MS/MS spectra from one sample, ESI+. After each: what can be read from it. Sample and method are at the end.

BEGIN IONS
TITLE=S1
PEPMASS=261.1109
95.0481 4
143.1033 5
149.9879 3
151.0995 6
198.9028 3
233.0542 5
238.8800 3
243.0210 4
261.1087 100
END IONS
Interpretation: Ion formula probably C13H18NaO4+. Another ion of the same compound would help confirm this. Retention time: 12.2 min.

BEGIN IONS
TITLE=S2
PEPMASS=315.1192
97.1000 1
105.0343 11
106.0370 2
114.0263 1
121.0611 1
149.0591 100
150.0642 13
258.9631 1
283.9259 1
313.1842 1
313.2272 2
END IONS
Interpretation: Tentative formulas, best first: C13H19N2O7+ (score 0.19, explains 74%). Retention time: 12.6 min.

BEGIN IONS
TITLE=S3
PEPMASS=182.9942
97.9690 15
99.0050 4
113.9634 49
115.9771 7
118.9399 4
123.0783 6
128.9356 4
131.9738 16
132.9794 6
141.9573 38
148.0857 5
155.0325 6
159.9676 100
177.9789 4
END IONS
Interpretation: Reads as inorganic or metal-containing ion. Estimated probability 0.80. Retention time: 12.4 min.

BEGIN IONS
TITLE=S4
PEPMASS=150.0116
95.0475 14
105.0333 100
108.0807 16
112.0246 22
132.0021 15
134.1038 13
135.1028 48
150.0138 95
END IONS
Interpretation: Mass differences fit H2O to 132.0021. Retention time: 12.8 min.

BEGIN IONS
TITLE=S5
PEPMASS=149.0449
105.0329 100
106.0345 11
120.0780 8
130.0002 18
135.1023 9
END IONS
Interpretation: Ion formula probably C6H5N4O+. A better scan would help confirm this. Estimated probability 0.56. Retention time: 12.7 min.
Peak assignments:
  m/z 105.0329 C5H3N3+•

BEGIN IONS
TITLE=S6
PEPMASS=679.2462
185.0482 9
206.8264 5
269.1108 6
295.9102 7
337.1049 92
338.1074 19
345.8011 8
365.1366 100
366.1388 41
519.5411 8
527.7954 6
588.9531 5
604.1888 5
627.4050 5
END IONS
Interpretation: Ion formula probably C35H35N8O5S+. A better scan would help confirm this. Estimated probability 0.68. Retention time: 12.4 min.
Ranked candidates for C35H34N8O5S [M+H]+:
  [C-]#[N+]C(=Cc1cc2c(s1)-c1ccc(N(C)CCOC(=O)NCc3ccc(COc4nc(N)nc5nc[nH]c45)cc3)cc1C2(C)C)C(=O)OC (13%)
  COC(=O)C(C#N)=Cc1cc2c(s1)-c1ccc(N(C)CCOC(=O)NCc3ccc(COc4nc(N)nc5nc[nH]c45)cc3)cc1C2(C)C (6%)
  other (81%)

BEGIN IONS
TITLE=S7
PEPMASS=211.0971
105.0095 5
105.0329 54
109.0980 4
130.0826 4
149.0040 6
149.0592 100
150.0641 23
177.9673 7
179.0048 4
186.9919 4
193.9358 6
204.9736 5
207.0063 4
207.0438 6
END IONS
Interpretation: Likely 2-(2-Hydroxyethoxy)ethyl benzoate, O=C(OCCOCCO)c1ccccc1 (C11H14O4, [M+H]+). Class: Benzene and substituted derivatives. A better scan would help confirm this. Estimated probability 0.72. Retention time: 12.3 min.
Peak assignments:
  m/z 149.0592 C9H9O2+ (loss of C2H6O2)
  m/z 105.0329 C7H5O+ benzoyl
Ranked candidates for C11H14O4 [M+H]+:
  2-(2-Hydroxyethoxy)ethyl benzoate, O=C(OCCOCCO)c1ccccc1 (72%)
  other (28%)

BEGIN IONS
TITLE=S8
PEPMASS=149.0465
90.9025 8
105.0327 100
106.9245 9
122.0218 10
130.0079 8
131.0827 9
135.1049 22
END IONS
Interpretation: Ion formula probably C6H5N4O+. A better scan would help confirm this. Estimated probability 0.73. Retention time: 12.6 min.
Peak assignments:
  m/z 122.0218 C4H2N4O+•
  m/z 105.0327 C5H3N3+•

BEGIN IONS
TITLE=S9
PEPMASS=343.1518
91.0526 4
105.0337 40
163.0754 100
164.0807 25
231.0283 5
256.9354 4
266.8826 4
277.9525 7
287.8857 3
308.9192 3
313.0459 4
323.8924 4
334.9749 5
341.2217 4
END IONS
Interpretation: [M+H]+ of C20H22O5; probably Di(propylene glycol) dibenzoate, CC(COCC(C)OC(=O)c1ccccc1)OC(=O)c1ccccc1 or a near isomer. Class: Benzene and substituted derivatives. A better scan would help confirm this. Estimated probability 0.73. Retention time: 12.3 min.
Peak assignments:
  m/z 231.0283 C12H7O5+ (loss of C8H16)
  m/z 163.0754 C10H11O2+ (loss of C10H12O3)
  m/z 105.0337 C7H5O+
Ranked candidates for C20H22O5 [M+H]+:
  Di(propylene glycol) dibenzoate, CC(COCC(C)OC(=O)c1ccccc1)OC(=O)c1ccccc1 (35%)
  2-(2-benzoyloxypropoxy)propyl benzoate, CC(COC(=O)c1ccccc1)OCC(C)OC(=O)c1ccccc1 (8%)
  3-(3-benzoyloxypropoxy)propyl benzoate, O=C(OCCCOCCCOC(=O)c1ccccc1)c1ccccc1 (7%)
  2-(1-benzoyloxypropan-2-yloxy)propyl benzoate, CC(COC(=O)c1ccccc1)OC(C)COC(=O)c1ccccc1 (6%)
  other (44%)

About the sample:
Source: Homo sapiens
MS platform: maXis
Preparation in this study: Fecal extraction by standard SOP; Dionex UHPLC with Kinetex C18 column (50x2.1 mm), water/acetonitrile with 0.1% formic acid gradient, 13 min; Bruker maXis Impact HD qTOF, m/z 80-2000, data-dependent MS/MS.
Material: feces
Dataset: Danone fermentation study
